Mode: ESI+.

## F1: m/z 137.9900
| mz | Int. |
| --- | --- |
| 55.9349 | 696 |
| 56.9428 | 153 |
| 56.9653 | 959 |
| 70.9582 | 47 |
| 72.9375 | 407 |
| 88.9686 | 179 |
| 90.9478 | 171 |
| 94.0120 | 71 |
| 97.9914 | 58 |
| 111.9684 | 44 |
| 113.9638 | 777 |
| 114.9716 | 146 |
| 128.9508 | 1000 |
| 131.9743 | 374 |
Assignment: Reads as inorganic or metal-containing ion. Estimated probability 0.80. It comes off at 472 s.

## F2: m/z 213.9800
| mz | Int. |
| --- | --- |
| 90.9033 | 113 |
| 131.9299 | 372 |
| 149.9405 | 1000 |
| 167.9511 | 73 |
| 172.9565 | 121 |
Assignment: Reads as inorganic or metal-containing ion. Estimated probability 0.80. It comes off at 465 s.

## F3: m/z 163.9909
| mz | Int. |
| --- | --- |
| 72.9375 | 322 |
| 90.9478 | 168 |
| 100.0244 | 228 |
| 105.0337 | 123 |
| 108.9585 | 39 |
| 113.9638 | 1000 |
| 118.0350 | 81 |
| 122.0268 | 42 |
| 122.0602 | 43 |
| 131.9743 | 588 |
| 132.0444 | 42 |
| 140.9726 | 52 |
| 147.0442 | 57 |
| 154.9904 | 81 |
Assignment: Likely iron adduct ion: FeC5H6N3+. Estimated probability 0.89. It comes off at 465 s.

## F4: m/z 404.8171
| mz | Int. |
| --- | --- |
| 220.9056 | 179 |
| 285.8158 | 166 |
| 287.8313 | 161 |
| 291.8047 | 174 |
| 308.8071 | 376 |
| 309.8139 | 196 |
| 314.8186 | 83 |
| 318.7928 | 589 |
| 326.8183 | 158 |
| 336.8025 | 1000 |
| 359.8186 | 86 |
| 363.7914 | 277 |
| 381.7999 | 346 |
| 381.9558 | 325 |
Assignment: Reads as inorganic or metal-containing ion. Estimated probability 0.80. It comes off at 474 s.

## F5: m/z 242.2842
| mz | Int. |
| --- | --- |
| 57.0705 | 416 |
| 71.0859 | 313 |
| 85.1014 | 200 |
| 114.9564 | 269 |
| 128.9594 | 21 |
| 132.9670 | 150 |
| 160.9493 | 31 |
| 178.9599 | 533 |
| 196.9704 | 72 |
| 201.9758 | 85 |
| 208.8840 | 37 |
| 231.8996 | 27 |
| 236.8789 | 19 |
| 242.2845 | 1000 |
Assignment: Composition C16H36N+; not identified further. It comes off at 463 s.

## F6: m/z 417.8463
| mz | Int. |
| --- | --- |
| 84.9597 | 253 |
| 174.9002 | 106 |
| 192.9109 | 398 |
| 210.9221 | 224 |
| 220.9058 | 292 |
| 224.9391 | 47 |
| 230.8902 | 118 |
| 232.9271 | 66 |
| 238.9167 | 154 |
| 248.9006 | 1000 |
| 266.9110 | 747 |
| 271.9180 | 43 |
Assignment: Reads as inorganic or metal-containing ion. Estimated probability 0.80. It comes off at 470 s.

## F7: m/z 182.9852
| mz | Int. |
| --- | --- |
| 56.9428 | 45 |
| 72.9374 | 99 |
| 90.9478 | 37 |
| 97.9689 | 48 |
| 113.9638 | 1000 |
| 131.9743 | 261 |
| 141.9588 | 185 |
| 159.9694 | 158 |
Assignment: Reads as inorganic or metal-containing ion. Estimated probability 0.80. It comes off at 472 s.

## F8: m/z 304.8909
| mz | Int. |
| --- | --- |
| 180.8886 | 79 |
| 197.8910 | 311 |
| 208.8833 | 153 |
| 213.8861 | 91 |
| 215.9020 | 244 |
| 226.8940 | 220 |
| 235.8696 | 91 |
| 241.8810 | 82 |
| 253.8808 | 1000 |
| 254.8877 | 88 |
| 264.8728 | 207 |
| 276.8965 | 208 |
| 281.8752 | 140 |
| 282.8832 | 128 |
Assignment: Reads as inorganic or metal-containing ion. Estimated probability 0.80. It comes off at 474 s.

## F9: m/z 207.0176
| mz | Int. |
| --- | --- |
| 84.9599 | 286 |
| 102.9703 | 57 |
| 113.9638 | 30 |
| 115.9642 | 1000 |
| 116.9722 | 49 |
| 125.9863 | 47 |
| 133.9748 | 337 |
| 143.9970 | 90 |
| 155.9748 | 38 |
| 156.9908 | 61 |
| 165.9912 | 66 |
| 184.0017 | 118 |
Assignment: Reads as inorganic or metal-containing ion. This scan alone may not settle the call. Estimated probability 0.78. It comes off at 462 s.

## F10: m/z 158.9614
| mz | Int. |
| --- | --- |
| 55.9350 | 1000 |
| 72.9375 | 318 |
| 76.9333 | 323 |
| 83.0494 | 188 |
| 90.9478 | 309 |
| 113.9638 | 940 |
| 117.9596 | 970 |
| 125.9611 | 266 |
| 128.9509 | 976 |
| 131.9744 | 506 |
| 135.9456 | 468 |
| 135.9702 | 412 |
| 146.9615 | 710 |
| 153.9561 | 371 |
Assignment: Reads as inorganic or metal-containing ion. Estimated probability 0.80. It comes off at 468 s.

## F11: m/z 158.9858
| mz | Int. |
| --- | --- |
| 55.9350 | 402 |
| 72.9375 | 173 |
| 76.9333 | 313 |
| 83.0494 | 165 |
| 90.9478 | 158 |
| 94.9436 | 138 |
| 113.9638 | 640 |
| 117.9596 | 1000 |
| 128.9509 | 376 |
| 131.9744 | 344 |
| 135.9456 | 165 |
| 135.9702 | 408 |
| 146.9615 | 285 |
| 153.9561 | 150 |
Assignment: Reads as inorganic or metal-containing ion. Estimated probability 0.80. It comes off at 466 s.

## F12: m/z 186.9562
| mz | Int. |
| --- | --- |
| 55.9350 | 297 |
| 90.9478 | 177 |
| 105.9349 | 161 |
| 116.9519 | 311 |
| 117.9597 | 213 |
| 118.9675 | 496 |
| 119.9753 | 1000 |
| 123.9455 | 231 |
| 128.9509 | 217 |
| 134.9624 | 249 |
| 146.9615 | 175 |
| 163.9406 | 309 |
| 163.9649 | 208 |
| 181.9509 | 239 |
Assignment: Reads as inorganic or metal-containing ion. Estimated probability 0.80. It comes off at 472 s.

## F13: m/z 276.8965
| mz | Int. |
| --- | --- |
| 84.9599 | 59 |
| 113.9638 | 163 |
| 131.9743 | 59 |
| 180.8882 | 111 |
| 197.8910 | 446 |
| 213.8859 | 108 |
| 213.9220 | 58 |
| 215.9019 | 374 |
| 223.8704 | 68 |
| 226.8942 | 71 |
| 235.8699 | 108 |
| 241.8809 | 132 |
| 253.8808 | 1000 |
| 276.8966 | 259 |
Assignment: Reads as inorganic or metal-containing ion. Estimated probability 0.80. It comes off at 473 s.

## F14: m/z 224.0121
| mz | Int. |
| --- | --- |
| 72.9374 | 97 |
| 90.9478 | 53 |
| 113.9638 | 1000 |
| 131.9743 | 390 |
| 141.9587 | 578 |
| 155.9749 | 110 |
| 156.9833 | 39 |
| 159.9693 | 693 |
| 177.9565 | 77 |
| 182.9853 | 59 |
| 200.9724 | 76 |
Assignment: Reads as inorganic or metal-containing ion. Estimated probability 0.80. It comes off at 472 s.

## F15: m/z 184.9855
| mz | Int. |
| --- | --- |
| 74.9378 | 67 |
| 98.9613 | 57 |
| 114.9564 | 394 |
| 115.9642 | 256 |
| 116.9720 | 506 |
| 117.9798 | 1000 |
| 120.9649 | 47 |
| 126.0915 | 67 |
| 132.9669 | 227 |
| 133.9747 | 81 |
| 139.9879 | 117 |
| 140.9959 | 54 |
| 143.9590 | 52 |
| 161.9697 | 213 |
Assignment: Reads as inorganic or metal-containing ion. Estimated probability 0.80. It comes off at 462 s.

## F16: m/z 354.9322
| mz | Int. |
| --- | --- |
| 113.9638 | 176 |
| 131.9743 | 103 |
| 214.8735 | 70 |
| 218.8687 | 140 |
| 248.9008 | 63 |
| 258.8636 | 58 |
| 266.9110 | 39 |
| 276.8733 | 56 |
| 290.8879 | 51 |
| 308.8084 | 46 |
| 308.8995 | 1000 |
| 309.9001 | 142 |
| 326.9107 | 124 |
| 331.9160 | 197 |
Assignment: Reads as inorganic or metal-containing ion. Estimated probability 0.80. It comes off at 463 s.

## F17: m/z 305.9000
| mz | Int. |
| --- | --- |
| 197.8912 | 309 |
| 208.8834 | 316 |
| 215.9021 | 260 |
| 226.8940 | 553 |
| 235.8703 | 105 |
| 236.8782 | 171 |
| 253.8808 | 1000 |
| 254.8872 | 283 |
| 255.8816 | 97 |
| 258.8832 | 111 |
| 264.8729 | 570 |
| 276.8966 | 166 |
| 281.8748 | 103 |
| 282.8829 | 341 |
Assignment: Reads as inorganic or metal-containing ion. Estimated probability 0.80. It comes off at 471 s.

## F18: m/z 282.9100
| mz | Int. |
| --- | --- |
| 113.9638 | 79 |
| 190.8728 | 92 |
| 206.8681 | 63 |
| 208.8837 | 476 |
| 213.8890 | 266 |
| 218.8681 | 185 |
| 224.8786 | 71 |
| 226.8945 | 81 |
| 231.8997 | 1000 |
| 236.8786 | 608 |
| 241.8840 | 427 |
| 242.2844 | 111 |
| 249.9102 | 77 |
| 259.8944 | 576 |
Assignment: Reads as inorganic or metal-containing ion. Estimated probability 0.80. It comes off at 464 s.

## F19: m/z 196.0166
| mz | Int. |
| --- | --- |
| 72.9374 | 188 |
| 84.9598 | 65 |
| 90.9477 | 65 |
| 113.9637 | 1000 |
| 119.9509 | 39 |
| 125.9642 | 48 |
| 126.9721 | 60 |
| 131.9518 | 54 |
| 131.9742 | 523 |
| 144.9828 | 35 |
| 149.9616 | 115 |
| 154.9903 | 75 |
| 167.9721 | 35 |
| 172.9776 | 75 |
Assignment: Reads as inorganic or metal-containing ion. Estimated probability 0.80. It comes off at 465 s.

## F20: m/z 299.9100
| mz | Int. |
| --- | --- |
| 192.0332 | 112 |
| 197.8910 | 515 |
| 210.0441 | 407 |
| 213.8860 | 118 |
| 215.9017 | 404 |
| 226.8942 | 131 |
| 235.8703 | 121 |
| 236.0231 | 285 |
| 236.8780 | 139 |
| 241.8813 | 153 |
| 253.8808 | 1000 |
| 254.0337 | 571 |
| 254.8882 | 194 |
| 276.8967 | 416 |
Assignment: Neutral losses: CH3NO to 254.8882. It comes off at 470 s.

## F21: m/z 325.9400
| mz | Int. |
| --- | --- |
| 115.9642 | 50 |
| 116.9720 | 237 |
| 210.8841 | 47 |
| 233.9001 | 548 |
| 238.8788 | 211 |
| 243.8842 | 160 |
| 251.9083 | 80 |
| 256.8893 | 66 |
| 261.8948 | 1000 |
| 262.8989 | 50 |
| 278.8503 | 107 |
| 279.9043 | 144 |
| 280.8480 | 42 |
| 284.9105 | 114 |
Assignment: Reads as inorganic or metal-containing ion. Estimated probability 0.80. It comes off at 463 s.

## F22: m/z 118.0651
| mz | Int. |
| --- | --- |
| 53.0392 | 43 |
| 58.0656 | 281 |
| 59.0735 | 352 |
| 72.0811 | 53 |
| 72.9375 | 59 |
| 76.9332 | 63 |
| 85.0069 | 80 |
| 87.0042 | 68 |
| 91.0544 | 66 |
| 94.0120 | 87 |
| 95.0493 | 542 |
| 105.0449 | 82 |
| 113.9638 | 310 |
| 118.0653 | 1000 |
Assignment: Tentative composition C8H8N+. It comes off at 470 s.

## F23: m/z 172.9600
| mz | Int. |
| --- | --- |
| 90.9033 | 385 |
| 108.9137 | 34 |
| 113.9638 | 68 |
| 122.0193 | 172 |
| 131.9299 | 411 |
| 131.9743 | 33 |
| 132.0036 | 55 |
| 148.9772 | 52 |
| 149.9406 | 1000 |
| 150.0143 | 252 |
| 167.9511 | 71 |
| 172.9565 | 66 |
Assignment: Reads as inorganic or metal-containing ion. Estimated probability 0.80. It comes off at 465 s.

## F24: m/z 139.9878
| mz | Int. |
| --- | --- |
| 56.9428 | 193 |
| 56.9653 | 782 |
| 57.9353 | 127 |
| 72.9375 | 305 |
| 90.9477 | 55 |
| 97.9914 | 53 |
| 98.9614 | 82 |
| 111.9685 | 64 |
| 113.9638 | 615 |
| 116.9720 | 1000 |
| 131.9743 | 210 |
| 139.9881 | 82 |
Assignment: Reads as inorganic or metal-containing ion. Estimated probability 0.80. It comes off at 467 s.

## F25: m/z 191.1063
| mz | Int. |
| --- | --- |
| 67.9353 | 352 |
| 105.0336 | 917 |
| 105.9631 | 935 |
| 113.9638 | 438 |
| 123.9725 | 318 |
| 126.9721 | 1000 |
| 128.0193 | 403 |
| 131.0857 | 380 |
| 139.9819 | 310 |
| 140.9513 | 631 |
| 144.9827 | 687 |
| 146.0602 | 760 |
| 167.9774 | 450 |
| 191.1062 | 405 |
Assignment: Neutral losses: C2H4O2 to 131.0857. By mass alone: 131.0857 C10H11+. It comes off at 469 s.

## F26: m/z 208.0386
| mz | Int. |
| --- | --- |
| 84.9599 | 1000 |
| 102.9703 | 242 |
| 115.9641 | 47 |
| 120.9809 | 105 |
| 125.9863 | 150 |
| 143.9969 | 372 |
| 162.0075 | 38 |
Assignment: Likely calcium adduct ion: CaC7H10N3O2+. Estimated probability 0.80. It comes off at 466 s.

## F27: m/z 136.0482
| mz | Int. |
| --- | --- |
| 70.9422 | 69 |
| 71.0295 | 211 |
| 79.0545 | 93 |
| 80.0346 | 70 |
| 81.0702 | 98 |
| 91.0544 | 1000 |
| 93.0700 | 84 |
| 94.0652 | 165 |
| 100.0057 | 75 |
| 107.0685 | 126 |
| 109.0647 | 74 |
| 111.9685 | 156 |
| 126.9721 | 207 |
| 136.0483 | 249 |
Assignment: Composition C4H7N3NaO+; not identified further. Another ion of the same compound would help confirm this. Some main peaks are unassigned, so the spectrum may be mixed. It comes off at 462 s.

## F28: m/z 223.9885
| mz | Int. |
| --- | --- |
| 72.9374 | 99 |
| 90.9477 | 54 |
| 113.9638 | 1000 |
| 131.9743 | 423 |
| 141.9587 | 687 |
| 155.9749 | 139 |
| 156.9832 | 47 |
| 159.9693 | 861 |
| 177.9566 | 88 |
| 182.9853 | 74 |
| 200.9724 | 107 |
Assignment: Reads as inorganic or metal-containing ion. Estimated probability 0.80. It comes off at 472 s.

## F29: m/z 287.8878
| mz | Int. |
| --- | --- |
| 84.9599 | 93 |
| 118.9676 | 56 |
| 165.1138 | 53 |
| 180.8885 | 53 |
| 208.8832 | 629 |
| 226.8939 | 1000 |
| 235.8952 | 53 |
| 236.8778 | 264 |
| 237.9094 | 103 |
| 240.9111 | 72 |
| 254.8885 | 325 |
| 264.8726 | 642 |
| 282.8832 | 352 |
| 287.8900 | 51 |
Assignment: Reads as inorganic or metal-containing ion. Estimated probability 0.80. It comes off at 467 s.

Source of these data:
Source: Homo sapiens
Acquired on: Q Exactive
Method: C18 positive ESI, Q Exactive
Material: urine
Extract: methanol
Clinical group: healthy
Project: Amerindians UrbanizationGradient
